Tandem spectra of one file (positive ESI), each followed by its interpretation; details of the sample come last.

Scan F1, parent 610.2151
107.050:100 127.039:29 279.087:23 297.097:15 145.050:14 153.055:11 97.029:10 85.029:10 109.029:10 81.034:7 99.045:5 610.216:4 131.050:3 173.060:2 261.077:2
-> Ion formula probably C28H36NO14+. Estimated probability 0.70. It comes off at 4.8 min.
Peaks: 81.034 C5H5O+; 85.029 C4H5O2+; 97.029 C5H5O2+; 99.045 C5H7O2+; 107.050 C7H7O+; 109.029 C6H5O2+; 127.039 C6H7O3+; 145.050 C6H9O4+; 153.055 C8H9O3+; 279.087 C14H15O6+; 297.097 C14H17O7+; 610.216 precursor

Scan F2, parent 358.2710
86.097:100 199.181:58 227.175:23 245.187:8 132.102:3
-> C18H36N3O4+; most likely C18H35N3O4 as [M+H]+. No structure assigned. Estimated probability 0.99. It comes off at 4.8 min.
Structure candidates for C18H35N3O4 [M+H]+, most likely first: Leu-leu-leu, CC(C)CC(N)C(=O)NC(CC(C)C)C(=O)NC(CC(C)C)C(=O)O (15%); Ile-Ile-Ile, CCC(C)C(N)C(=O)NC(C(=O)NC(C(=O)O)C(C)CC)C(C)CC (4%); other (81%)
Peaks: 86.097 C5H12N+; 199.181 C11H23N2O+ (C7H13NO3 lost); 227.175 C12H23N2O2+ (C6H13NO2 lost); 245.187 C12H25N2O3+ (C6H11NO lost)

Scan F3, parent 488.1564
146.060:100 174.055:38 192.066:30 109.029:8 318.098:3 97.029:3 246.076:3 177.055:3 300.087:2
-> Ion formula probably C24H26NO10+. Estimated probability 0.74. It comes off at 4.9 min.
Peaks: 109.029 C6H5O2+; 146.060 C9H8NO+; 174.055 C10H8NO2+; 192.066 C10H10NO3+

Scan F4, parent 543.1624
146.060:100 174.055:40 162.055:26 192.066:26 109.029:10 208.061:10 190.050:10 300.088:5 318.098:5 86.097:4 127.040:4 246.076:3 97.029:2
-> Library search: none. Candidate ion formulas, none certain: C26H27N2O11+ (96% of fragment height). Small ions: 109.029 C6H5O2+. It comes off at 5.0 min.

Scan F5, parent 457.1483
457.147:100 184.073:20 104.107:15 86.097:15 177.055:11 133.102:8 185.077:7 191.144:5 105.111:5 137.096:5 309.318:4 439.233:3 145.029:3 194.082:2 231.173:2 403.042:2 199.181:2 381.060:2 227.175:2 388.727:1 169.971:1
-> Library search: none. No confident formula. Small ions: 133.102 C10H13+, 104.107 C5H14NO+, 86.097 C5H12N+. Often a marker: 104.107 (choline); isomers are possible. It comes off at 5.1 min.

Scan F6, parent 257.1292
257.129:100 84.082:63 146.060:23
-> The ion is C15H17N2O2+. Estimated probability 0.99. It comes off at 5.2 min.
Peaks: 84.082 C5H10N+ (C10H7NO2 lost); 146.060 C9H8NO+ (C6H9NO lost); 257.129 precursor

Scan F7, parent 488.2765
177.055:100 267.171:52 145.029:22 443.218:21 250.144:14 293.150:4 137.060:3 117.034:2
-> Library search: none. Candidate ion formulas, none certain: C26H38N3O6+ (100% of fragment height). Neutral losses: C2H7N to 443.218. It comes off at 5.4 min.

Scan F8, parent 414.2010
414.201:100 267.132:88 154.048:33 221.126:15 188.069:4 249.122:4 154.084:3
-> C20H29N3NaO5+; most likely C20H29N3O5 as [M+Na]+. No structure assigned. Estimated probability 0.77. It comes off at 5.5 min.
Peaks: 154.048 C5H9NNaO3+; 188.069 C9H11NNaO2+; 221.126 C10H18N2NaO2+ (C10H11NO3 lost); 249.122 C11H18N2NaO3+ (C9H11NO2 lost); 267.132 C11H20N2NaO4+ (C9H9NO lost); 414.201 precursor

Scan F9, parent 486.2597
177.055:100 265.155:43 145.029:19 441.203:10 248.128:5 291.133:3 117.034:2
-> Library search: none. Candidate ion formulas, none certain: C26H36N3O6+ (94% of fragment height). Neutral losses: C2H7N to 441.203. It comes off at 5.5 min.

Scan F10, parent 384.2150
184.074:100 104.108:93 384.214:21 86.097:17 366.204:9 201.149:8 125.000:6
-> A weak lead: LPC 8:0, C16H34NO7P, [M+H]+. Estimated probability 0.62. It comes off at 5.6 min.
Peaks: 86.097 C5H12N+; 104.108 C5H14NO+; 125.000 C2H6O4P+; 184.074 C5H15NO4P+; 201.149 C11H21O3+ (C5H14NO4P lost); 366.204 C16H33NO6P+ (H2O lost); 384.214 precursor

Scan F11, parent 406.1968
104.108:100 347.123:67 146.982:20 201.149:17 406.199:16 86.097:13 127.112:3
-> A weak lead: LPC 8:0, C16H34NO7P, [M+Na]+. Estimated probability 0.65. It comes off at 5.6 min.
Peaks: 86.097 C5H12N+; 104.108 C5H14NO+; 146.982 C2H5NaO4P+; 201.149 C11H21O3+; 347.123 C13H25NaO7P+ (C3H9N lost); 406.199 precursor

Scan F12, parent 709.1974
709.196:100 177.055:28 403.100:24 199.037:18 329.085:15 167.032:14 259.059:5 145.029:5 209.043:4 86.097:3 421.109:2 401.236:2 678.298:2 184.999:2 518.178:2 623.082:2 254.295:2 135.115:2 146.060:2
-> Tentatively COc1cc(C=CC(=O)OCC2OC(COC(C)=O)(OC3OC(COC(C)=O)C(OC(C)=O)C(O)C3OC(C)=O)C(O)C2O)ccc1O or a related isomer (C30H38O18, [M+Na]+). Estimated probability 0.52. It comes off at 5.8 min.
Structure candidates for C30H38O18 [M+Na]+, most likely first: COc1cc(C=CC(=O)OC2C(O)C(CO)OC2(COC(C)=O)OC2OC(COC(C)=O)C(O)C(OC(C)=O)C2OC(C)=O)ccc1O (19%); COc1cc(C=CC(=O)OCC2OC(COC(C)=O)(OC3OC(COC(C)=O)C(OC(C)=O)C(O)C3OC(C)=O)C(O)C2O)ccc1O (17%); other (64%)
Peaks: 145.029 C9H5O2+; 167.032 C6H8NaO4+; 177.055 C10H9O3+; 199.037 C10H8NaO3+; 209.043 C8H10NaO5+; 259.059 C12H12NaO5+; 329.085 C12H18NaO9+; 403.100 C18H20NaO9+; 709.196 precursor

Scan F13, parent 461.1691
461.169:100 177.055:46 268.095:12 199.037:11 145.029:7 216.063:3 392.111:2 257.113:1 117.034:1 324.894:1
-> C24H26N2NaO6+; most likely C24H26N2O6 as [M+Na]+. No structure assigned. Estimated probability 0.78. It comes off at 5.9 min.
Structure candidates for C24H26N2O6 [M+Na]+, most likely first: COc1cc(C=CC(=O)NCC=CCNC(=O)C=Cc2ccc(O)c(OC)c2)ccc1O (in silico) (10%); COc1cc(C=CC(=O)NC2CCC2NC(=O)C=Cc2ccc(O)c(OC)c2)ccc1O (in silico) (5%); COc1ccc(C=CC(=O)NC2CC(NC(=O)C=Cc3ccc(OC)c(O)c3)C2)cc1O (4%); COc1cc(C=CC(=O)N2CCN(C(=O)C=Cc3ccc(O)c(OC)c3)CC2)ccc1O (3%); other (78%)
Peaks: 145.029 C9H5O2+; 177.055 C10H9O3+; 199.037 C10H8NaO3+; 216.063 C10H11NNaO3+; 268.095 C14H15NNaO3+ (C10H11NO3 lost); 461.169 precursor

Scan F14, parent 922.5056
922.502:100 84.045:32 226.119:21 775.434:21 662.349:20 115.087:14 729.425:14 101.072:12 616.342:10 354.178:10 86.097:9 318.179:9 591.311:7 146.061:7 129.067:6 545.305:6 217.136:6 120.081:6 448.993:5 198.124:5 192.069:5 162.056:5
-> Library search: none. No confident formula. Small ions: 120.081 C8H10N+, 115.087 C5H11N2O+, 101.072 C4H9N2O+, 86.097 C5H12N+, 84.045 C4H6NO+. Often a marker: 120.081 (phenylalanine immonium), 86.097 (leucine or isoleucine immonium), 84.045 (glutamate or glutamine fragment); isomers are possible. It comes off at 6.4 min.

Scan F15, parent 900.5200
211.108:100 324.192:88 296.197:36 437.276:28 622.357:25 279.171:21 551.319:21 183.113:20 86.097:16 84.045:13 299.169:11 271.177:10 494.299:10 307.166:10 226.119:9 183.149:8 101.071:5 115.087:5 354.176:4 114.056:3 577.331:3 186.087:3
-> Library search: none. No confident formula. Small ions: 101.071 C4H9N2O+, 86.097 C5H12N+, 84.045 C4H6NO+. Often a marker: 86.097 (leucine or isoleucine immonium); isomers are possible. It comes off at 6.4 min.

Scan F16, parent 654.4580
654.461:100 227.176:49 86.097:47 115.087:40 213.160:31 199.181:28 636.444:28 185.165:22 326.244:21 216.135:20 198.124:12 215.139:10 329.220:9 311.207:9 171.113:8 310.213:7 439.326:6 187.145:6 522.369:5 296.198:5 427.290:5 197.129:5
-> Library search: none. No confident formula. Small ions: 115.087 C5H11N2O+, 86.097 C5H12N+. Often a marker: 86.097 (leucine or isoleucine immonium); isomers are possible. It comes off at 6.5 min.

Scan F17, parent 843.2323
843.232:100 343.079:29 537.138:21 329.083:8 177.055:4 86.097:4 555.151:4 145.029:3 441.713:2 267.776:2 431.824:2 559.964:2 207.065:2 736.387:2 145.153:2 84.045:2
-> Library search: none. No confident formula. Small ions: 86.097 C5H12N+, 84.045 C4H6NO+. Often a marker: 86.097 (leucine or isoleucine immonium); isomers are possible. It comes off at 6.6 min.

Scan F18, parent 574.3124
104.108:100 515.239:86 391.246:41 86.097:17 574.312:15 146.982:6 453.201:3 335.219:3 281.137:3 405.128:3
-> A weak lead: LPC 18:2;O2, C26H50NO9P, [M+Na]+. Estimated probability 0.79. It comes off at 6.7 min.
Peaks: 86.097 C5H12N+; 104.108 C5H14NO+; 146.982 C2H5NaO4P+; 391.246 C21H36NaO5+ (C5H14NO4P lost); 515.239 C23H41NaO9P+ (C3H9N lost); 574.312 precursor

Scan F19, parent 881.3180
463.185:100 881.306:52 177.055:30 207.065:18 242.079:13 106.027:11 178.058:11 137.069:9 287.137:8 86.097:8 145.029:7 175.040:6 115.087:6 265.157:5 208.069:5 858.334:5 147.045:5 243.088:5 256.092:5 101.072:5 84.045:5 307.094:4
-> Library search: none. No confident formula. Small ions: 115.087 C5H11N2O+, 86.097 C5H12N+. It comes off at 6.8 min.

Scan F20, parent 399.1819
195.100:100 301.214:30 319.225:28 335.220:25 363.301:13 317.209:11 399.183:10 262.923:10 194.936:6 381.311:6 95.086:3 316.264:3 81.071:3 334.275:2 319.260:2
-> C18H32NaO6S+; most likely C18H32O6S as [M+Na]+. No structure assigned. Another ion of the same compound would help confirm this. Estimated probability 0.85. It comes off at 6.9 min.
Peaks: 195.100 C9H16NaO3+; 301.214 C18H30NaO2+ (H2O4S lost); 317.209 C18H30NaO3+ (H2O3S lost); 319.225 C18H32NaO3+ (SO3 lost); 335.220 C18H32NaO4+ (O2S lost); 399.183 precursor

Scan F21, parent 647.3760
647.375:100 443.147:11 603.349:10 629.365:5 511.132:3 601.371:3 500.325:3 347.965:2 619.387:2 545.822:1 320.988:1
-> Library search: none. No confident formula. Neutral losses: H2O to 629.365, CH2O2 to 601.371. It comes off at 6.9 min.

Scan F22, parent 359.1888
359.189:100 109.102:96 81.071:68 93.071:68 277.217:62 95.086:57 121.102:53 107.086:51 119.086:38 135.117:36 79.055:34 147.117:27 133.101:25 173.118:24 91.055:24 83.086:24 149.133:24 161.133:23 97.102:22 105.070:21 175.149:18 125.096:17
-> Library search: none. Candidate ion formulas, none certain: C18H31O5S+ (100% of fragment height); C21H28ClN2O+ (90% of fragment height). Small ions: 173.118 C9H17O3+, 161.133 C12H17+, 149.133 C11H17+, 147.117 C11H15+, 135.117 C10H15+, 133.101 C10H13+, 125.096 C8H13O+, 121.102 C9H13+, 119.086 C9H11+, 109.102 C8H13+, 107.086 C8H11+, 105.070 C8H9+, 97.102 C7H13+, 95.086 C7H11+, 93.071 C7H9+, 91.055 C7H7+, 83.086 C6H11+, 81.071 C6H9+, 79.055 C6H7+. Often a marker: 91.055 (benzyl or tropylium); isomers are possible. It comes off at 7.0 min.

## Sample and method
Species: Mus musculus
Acquired on: Q Exactive
Study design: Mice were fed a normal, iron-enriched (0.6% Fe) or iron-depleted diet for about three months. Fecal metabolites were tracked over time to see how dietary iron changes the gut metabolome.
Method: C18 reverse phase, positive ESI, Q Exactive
Extract: methanol-water (4:1)
Health: healthy
Material: feces
Study: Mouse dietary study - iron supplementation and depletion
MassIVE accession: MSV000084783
